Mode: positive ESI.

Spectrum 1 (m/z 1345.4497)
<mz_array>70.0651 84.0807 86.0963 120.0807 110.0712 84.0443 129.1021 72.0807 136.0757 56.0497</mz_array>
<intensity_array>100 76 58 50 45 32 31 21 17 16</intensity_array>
Fragments with one fitting formula: 136.0757 C8H10NO+, 129.1021 C6H13N2O+, 120.0807 C8H10N+, 110.0712 C5H8N3+, 86.0963 C5H12N+, 84.0807 C5H10N+, 84.0443 C4H6NO+, 72.0807 C4H10N+, 70.0651 C4H8N+, 56.0497 C3H6N+. Often a marker: 136.0757 (tyrosine immonium), 120.0807 (phenylalanine immonium), 110.0712 (histidine immonium); isomers are possible. No formula scored well. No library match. It comes off at 324 s.

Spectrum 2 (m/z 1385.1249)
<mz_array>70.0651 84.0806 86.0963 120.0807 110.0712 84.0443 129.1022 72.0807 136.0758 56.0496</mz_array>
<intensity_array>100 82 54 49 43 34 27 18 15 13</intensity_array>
Fragments with one fitting formula: 136.0758 C8H10NO+, 129.1022 C6H13N2O+, 120.0807 C8H10N+, 110.0712 C5H8N3+, 86.0963 C5H12N+, 84.0806 C5H10N+, 84.0443 C4H6NO+, 72.0807 C4H10N+, 70.0651 C4H8N+, 56.0496 C3H6N+. Often a marker: 136.0758 (tyrosine immonium), 120.0807 (phenylalanine immonium), 110.0712 (histidine immonium); isomers are possible. No formula scored well. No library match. It comes off at 325 s.

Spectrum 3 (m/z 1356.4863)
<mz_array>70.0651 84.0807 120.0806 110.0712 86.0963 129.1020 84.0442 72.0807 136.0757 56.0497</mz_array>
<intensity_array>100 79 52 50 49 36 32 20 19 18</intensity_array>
Fragments with one fitting formula: 136.0757 C8H10NO+, 129.1020 C6H13N2O+, 120.0806 C8H10N+, 110.0712 C5H8N3+, 86.0963 C5H12N+, 84.0807 C5H10N+, 84.0442 C4H6NO+, 72.0807 C4H10N+, 70.0651 C4H8N+, 56.0497 C3H6N+. Often a marker: 136.0757 (tyrosine immonium), 120.0806 (phenylalanine immonium), 110.0712 (histidine immonium); isomers are possible. No formula scored well. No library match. It comes off at 324 s.

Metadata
Source: Mus musculus
MS platform: Q Exactive
Study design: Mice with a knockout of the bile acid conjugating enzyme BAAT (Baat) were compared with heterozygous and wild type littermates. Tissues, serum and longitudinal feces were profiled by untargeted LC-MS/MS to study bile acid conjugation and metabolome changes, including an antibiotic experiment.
Material: blood serum
Extract: 70% methanol
Title: BAAT knockout mouse metabolome
